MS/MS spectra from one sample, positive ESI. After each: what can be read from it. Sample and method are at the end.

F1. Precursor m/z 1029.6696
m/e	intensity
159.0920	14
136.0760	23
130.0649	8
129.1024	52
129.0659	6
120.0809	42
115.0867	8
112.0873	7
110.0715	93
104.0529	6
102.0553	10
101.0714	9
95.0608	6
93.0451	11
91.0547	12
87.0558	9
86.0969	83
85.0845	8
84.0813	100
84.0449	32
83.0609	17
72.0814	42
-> Fragments with one fitting formula: 159.0920 C10H11N2+, 130.0649 C9H8N+, 129.0659 C5H9N2O2+, 120.0809 C8H10N+, 115.0867 C5H11N2O+, 102.0553 C4H8NO2+, 101.0714 C4H9N2O+, 95.0608 C5H7N2+, 93.0451 C5H5N2+, 91.0547 C7H7+, 87.0558 C3H7N2O+, 86.0969 C5H12N+, 84.0813 C5H10N+, 84.0449 C4H6NO+, 83.0609 C4H7N2+, 72.0814 C4H10N+. Commonly read as 120.0809 (phenylalanine immonium), 84.0813 (lysine or pipecolate immonium), 84.0449 (glutamate or glutamine fragment), though other structures fit. Observed at 354 s.

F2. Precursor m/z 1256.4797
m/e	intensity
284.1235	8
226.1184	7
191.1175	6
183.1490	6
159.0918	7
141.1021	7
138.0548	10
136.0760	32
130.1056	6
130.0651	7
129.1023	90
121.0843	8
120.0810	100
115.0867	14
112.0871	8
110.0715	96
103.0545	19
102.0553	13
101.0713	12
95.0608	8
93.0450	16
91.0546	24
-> Fragments with one fitting formula: 159.0918 C10H11N2+, 130.0651 C9H8N+, 120.0810 C8H10N+, 115.0867 C5H11N2O+, 112.0871 C5H10N3+, 110.0715 C5H8N3+, 103.0545 C8H7+, 102.0553 C4H8NO2+, 101.0713 C4H9N2O+, 95.0608 C5H7N2+, 93.0450 C5H5N2+, 91.0546 C7H7+. Commonly read as 120.0810 (phenylalanine immonium), 110.0715 (histidine immonium), 91.0546 (benzyl or tropylium), though other structures fit. Observed at 363 s.

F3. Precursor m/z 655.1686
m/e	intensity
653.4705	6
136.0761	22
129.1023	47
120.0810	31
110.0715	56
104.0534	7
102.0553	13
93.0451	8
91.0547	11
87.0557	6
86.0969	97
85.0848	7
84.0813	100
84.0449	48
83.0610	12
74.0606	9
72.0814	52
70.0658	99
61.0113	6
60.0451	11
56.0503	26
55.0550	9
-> Fragments with one fitting formula: 136.0761 C8H10NO+, 120.0810 C8H10N+, 110.0715 C5H8N3+, 102.0553 C4H8NO2+, 93.0451 C5H5N2+, 91.0547 C7H7+, 87.0557 C3H7N2O+, 86.0969 C5H12N+, 84.0813 C5H10N+, 84.0449 C4H6NO+, 83.0610 C4H7N2+, 74.0606 C3H8NO+, 72.0814 C4H10N+, 70.0658 C4H8N+, 60.0451 C2H6NO+, 56.0503 C3H6N+, 55.0550 C4H7+. Commonly read as 136.0761 (tyrosine immonium), 120.0810 (phenylalanine immonium), 110.0715 (histidine immonium), though other structures fit. Observed at 356 s.

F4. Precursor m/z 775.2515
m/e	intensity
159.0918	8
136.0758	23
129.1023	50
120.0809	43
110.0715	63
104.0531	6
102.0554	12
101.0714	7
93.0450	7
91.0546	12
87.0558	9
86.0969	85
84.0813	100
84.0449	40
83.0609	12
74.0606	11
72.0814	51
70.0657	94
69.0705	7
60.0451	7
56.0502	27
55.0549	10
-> Fragments with one fitting formula: 159.0918 C10H11N2+, 120.0809 C8H10N+, 110.0715 C5H8N3+, 102.0554 C4H8NO2+, 101.0714 C4H9N2O+, 93.0450 C5H5N2+, 91.0546 C7H7+, 87.0558 C3H7N2O+, 86.0969 C5H12N+, 84.0813 C5H10N+, 84.0449 C4H6NO+, 83.0609 C4H7N2+, 74.0606 C3H8NO+, 72.0814 C4H10N+, 70.0657 C4H8N+, 69.0705 C5H9+, 60.0451 C2H6NO+, 56.0502 C3H6N+, 55.0549 C4H7+. Commonly read as 120.0809 (phenylalanine immonium), 110.0715 (histidine immonium), 86.0969 (leucine or isoleucine immonium), though other structures fit. Observed at 363 s.

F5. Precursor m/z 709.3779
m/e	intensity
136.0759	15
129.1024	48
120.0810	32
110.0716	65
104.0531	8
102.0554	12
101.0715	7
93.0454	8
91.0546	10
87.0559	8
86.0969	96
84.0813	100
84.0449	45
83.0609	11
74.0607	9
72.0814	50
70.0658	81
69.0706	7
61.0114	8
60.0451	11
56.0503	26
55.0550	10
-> Fragments with one fitting formula: 120.0810 C8H10N+, 102.0554 C4H8NO2+, 101.0715 C4H9N2O+, 93.0454 C5H5N2+, 91.0546 C7H7+, 87.0559 C3H7N2O+, 86.0969 C5H12N+, 84.0813 C5H10N+, 84.0449 C4H6NO+, 83.0609 C4H7N2+, 74.0607 C3H8NO+, 72.0814 C4H10N+, 70.0658 C4H8N+, 69.0706 C5H9+, 60.0451 C2H6NO+, 56.0503 C3H6N+, 55.0550 C4H7+. Commonly read as 120.0810 (phenylalanine immonium), 86.0969 (leucine or isoleucine immonium), 84.0813 (lysine or pipecolate immonium), though other structures fit. Observed at 359 s.

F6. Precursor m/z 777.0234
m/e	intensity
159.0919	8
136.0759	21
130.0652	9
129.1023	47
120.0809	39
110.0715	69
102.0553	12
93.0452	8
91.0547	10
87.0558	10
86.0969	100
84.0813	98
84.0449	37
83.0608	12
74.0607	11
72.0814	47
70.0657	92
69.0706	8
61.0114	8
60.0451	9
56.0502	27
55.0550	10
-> Fragments with one fitting formula: 159.0919 C10H11N2+, 130.0652 C9H8N+, 120.0809 C8H10N+, 110.0715 C5H8N3+, 102.0553 C4H8NO2+, 93.0452 C5H5N2+, 91.0547 C7H7+, 87.0558 C3H7N2O+, 86.0969 C5H12N+, 84.0813 C5H10N+, 84.0449 C4H6NO+, 83.0608 C4H7N2+, 74.0607 C3H8NO+, 72.0814 C4H10N+, 70.0657 C4H8N+, 69.0706 C5H9+, 60.0451 C2H6NO+, 56.0502 C3H6N+, 55.0550 C4H7+. Commonly read as 120.0809 (phenylalanine immonium), 110.0715 (histidine immonium), 86.0969 (leucine or isoleucine immonium), though other structures fit. Observed at 357 s.

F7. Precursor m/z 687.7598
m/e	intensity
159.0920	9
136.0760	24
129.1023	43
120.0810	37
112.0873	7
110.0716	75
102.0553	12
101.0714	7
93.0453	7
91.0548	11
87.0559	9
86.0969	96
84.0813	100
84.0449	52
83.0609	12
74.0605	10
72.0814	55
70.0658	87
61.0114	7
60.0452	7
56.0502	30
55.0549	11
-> Fragments with one fitting formula: 159.0920 C10H11N2+, 120.0810 C8H10N+, 102.0553 C4H8NO2+, 101.0714 C4H9N2O+, 93.0453 C5H5N2+, 91.0548 C7H7+, 87.0559 C3H7N2O+, 86.0969 C5H12N+, 84.0813 C5H10N+, 84.0449 C4H6NO+, 83.0609 C4H7N2+, 74.0605 C3H8NO+, 72.0814 C4H10N+, 70.0658 C4H8N+, 60.0452 C2H6NO+, 56.0502 C3H6N+, 55.0549 C4H7+. Commonly read as 120.0810 (phenylalanine immonium), 86.0969 (leucine or isoleucine immonium), 84.0813 (lysine or pipecolate immonium), though other structures fit. Observed at 361 s.

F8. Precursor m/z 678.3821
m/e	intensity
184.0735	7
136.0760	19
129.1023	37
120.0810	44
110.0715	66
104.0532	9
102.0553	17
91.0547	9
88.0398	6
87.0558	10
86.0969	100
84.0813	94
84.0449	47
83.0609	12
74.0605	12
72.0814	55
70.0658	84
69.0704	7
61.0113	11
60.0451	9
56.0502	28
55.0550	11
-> Fragments with one fitting formula: 120.0810 C8H10N+, 102.0553 C4H8NO2+, 91.0547 C7H7+, 88.0398 C3H6NO2+, 87.0558 C3H7N2O+, 86.0969 C5H12N+, 84.0813 C5H10N+, 84.0449 C4H6NO+, 83.0609 C4H7N2+, 74.0605 C3H8NO+, 72.0814 C4H10N+, 70.0658 C4H8N+, 69.0704 C5H9+, 60.0451 C2H6NO+, 56.0502 C3H6N+, 55.0550 C4H7+. Commonly read as 120.0810 (phenylalanine immonium), 84.0813 (lysine or pipecolate immonium), 84.0449 (glutamate or glutamine fragment), though other structures fit. Observed at 356 s.

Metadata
Species: Golden Syrian hamster
MS platform: Q Exactive Plus
Study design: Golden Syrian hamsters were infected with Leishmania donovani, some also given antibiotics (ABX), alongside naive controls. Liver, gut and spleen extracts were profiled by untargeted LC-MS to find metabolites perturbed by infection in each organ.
Sample metadata: material: spleen; method: C8 column, positive mode, Q Exactive Plus; health: infected with Leishmania donovani; treatment: no antibiotics
Study: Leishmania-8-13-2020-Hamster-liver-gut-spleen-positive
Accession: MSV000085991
